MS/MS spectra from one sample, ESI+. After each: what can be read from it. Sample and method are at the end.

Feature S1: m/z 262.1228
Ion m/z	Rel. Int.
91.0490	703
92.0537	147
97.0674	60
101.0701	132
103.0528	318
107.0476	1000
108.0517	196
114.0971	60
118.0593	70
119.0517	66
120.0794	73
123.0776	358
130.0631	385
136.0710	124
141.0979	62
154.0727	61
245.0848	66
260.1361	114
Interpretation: Best ion formula, uncertain: C16H17NNaO+. tR 315 s.
Fragment ions: 136.0710 C6H11NNaO+; 123.0776 C6H12NaO+

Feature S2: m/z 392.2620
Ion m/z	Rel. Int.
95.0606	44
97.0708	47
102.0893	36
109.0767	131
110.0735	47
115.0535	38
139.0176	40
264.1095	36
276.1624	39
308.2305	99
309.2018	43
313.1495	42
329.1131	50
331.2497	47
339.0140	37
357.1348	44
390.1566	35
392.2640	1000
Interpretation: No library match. No confident formula. Fragments with one fitting formula: 109.0767 C6H9N2+, 95.0606 C5H7N2+. tR 334 s.

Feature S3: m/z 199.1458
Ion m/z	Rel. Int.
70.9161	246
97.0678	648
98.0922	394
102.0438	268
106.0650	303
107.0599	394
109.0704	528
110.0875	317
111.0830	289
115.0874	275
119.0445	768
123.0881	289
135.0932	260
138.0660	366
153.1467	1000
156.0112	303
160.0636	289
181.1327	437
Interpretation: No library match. No confident formula. Losses from the precursor: H2O to 181.1327. Fragments with one fitting formula: 115.0874 C5H11N2O+. tR 287 s.

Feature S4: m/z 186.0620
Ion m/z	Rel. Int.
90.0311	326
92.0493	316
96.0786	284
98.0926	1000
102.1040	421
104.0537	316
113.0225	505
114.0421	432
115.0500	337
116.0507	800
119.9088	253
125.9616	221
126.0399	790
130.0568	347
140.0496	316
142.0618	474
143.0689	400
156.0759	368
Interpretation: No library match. No confident formula. Losses from the precursor: C2H4O2 to 126.0399. Fragments with one fitting formula: 92.0493 C6H6N+. tR 336 s.

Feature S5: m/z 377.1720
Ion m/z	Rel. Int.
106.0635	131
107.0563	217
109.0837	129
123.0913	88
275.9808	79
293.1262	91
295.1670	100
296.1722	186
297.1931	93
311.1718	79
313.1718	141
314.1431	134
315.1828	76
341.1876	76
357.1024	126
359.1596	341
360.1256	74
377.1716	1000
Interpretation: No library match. Formula candidates: C19H25N2O6+ (69% of fragment height). Top candidate: [M+H]+ of C19H24N2O6. Assuming C19H25N2O6+: fragment formulas: 359.1596 C19H23N2O5+, 295.1670 C15H23N2O4+, 293.1262 C18H17N2O2+, 123.0913 C7H11N2+, 106.0635 C7H8N+. Losses from the precursor: H2O to 359.1596. tR 215 s.

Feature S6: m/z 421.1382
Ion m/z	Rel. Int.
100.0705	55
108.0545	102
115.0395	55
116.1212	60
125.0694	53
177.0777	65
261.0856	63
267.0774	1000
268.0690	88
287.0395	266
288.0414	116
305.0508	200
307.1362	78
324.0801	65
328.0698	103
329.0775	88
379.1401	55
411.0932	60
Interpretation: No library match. Formula candidates: C16H26N2O9P+ (84% of fragment height). tR 195 s.

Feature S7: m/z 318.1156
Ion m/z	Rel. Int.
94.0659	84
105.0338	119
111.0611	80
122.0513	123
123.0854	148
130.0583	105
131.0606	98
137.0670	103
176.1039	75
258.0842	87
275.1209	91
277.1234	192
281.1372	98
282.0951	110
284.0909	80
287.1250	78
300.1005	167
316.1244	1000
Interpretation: The ion is C12H17N5NaO4+. Another ion of the same compound would help confirm this. tR 285 s.

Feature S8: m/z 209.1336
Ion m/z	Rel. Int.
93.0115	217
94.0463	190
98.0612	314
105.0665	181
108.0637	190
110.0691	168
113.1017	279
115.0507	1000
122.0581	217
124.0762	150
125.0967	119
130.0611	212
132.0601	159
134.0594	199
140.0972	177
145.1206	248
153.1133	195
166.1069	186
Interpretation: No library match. No confident formula. tR 263 s.

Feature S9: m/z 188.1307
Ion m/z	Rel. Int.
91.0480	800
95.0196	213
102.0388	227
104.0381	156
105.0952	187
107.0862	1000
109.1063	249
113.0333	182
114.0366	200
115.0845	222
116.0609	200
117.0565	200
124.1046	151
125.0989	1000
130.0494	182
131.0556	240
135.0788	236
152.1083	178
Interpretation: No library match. No confident formula. Losses from the precursor: 2 H2O to 152.1083. tR 454 s.

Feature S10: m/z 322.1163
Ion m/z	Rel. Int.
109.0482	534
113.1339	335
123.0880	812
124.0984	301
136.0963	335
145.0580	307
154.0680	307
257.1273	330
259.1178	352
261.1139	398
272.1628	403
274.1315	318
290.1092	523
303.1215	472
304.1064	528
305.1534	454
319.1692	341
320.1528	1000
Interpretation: The ion is C16H17N3NaO3+. Another ion of the same compound would help confirm this. tR 447 s.

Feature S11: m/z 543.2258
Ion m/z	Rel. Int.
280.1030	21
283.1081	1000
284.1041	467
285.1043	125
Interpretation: Best ion formula, uncertain: C28H32N4NaO6+. Another ion of the same compound would help confirm this. tR 319 s.

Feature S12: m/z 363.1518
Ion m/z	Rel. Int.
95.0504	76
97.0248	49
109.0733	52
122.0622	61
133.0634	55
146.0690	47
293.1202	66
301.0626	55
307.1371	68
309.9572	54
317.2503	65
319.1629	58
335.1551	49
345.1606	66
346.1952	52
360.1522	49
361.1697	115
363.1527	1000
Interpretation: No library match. No confident formula. Losses from the precursor: CO to 335.1551. Fragments with one fitting formula: 95.0504 C6H7O+. tR 312 s.

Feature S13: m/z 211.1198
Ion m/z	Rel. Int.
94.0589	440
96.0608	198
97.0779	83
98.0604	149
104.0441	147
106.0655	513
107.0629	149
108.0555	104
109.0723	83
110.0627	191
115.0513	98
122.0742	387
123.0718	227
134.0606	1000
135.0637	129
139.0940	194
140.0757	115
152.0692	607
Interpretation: Possibly a dimer of the ion at 106.0655. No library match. Formula candidates: C9H15N4O2+ (56% of fragment height). tR 125 s.

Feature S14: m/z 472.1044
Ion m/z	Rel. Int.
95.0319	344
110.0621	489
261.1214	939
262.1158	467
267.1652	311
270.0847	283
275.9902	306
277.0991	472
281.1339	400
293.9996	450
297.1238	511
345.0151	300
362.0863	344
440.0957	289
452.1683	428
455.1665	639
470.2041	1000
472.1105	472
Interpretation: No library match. No confident formula. tR 357 s.

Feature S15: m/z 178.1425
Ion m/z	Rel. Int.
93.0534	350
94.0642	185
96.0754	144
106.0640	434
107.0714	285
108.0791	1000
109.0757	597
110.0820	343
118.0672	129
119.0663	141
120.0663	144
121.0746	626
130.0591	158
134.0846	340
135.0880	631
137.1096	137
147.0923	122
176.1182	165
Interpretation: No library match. No confident formula. Fragments with one fitting formula: 93.0534 C3H9O3+. tR 291 s.

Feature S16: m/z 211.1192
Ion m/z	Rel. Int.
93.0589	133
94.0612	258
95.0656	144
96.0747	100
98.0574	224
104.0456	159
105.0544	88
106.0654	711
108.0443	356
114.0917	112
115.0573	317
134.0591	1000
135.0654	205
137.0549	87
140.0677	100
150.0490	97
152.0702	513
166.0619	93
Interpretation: Possibly a dimer of the ion at 106.0654. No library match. Formula candidates: C9H15N4O2+ (72% of fragment height). tR 186 s.

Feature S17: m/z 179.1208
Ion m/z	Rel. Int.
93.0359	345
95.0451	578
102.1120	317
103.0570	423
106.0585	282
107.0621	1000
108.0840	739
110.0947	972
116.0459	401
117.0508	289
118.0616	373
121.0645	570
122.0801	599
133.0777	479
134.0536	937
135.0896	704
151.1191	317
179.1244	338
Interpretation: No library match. No confident formula. Losses from the precursor: C2H6O to 133.0777. tR 412 s.

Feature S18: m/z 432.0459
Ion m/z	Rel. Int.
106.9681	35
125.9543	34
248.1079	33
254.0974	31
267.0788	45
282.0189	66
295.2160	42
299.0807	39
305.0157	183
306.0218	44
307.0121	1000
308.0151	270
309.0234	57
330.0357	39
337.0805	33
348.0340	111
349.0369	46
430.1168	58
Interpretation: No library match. Formula candidates: C18H16ClNNaO8+ (82% of fragment height). tR 179 s.

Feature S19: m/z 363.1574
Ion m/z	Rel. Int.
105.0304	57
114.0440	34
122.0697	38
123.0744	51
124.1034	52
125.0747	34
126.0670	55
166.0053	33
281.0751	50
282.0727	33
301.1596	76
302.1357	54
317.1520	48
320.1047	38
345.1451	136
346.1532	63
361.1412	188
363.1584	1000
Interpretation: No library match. No confident formula. Losses from the precursor: H2O to 345.1451, CH2O2 to 317.1520. tR 358 s.

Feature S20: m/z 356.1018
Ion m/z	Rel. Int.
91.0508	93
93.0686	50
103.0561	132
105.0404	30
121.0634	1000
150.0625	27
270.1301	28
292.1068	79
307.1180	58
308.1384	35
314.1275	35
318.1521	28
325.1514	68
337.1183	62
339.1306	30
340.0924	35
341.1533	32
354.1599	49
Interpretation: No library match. No confident formula. tR 373 s.

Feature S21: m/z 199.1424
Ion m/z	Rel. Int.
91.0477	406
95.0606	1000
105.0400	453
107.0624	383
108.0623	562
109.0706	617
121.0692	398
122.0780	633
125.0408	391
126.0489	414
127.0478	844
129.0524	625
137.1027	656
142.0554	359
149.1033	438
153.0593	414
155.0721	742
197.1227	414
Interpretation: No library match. No confident formula. Fragments with one fitting formula: 95.0606 C5H7N2+. tR 388 s.

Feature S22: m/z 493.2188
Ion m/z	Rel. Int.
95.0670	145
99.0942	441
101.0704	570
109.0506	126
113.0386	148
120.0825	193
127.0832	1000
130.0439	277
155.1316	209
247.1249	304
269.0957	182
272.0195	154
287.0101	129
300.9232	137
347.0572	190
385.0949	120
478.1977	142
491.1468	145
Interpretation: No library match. No confident formula. Fragments with one fitting formula: 113.0386 C9H5+, 101.0704 C4H9N2O+. tR 247 s.

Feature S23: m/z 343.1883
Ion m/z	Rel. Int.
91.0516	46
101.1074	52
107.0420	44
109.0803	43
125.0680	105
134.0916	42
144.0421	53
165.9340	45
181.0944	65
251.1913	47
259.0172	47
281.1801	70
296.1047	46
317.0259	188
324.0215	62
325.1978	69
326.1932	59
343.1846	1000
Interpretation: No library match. No confident formula. Fragments with one fitting formula: 101.1074 C5H13N2+. tR 225 s.

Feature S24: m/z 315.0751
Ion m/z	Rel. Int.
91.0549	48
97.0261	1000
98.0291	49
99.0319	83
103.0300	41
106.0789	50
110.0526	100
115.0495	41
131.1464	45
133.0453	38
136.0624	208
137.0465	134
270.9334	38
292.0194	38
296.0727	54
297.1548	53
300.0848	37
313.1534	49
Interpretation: Best ion formula, uncertain: C11H15N4O5S+. A better scan would help confirm this. tR 162 s.
Fragment ions: 115.0495 C4H7N2O2+; 91.0549 C7H7+

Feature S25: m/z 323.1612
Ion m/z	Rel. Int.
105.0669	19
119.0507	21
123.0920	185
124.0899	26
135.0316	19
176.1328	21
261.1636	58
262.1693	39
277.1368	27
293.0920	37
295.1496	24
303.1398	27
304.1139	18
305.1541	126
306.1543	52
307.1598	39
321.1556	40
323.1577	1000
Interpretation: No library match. Formula candidates: C13H27N2O5S+ (58% of fragment height). Fragments with one fitting formula: 123.0920 C7H11N2+. tR 434 s.

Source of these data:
Sample origin: Bacillus subtilis
Acquired on: micrOTOF-Q II
Run details: method: C18 reverse phase, ESI positive, micrOTOF-Q II; material: bacterial culture extract; insecticidal activity class: C; medium: A1 liquid medium; extract: ethyl acetate
Data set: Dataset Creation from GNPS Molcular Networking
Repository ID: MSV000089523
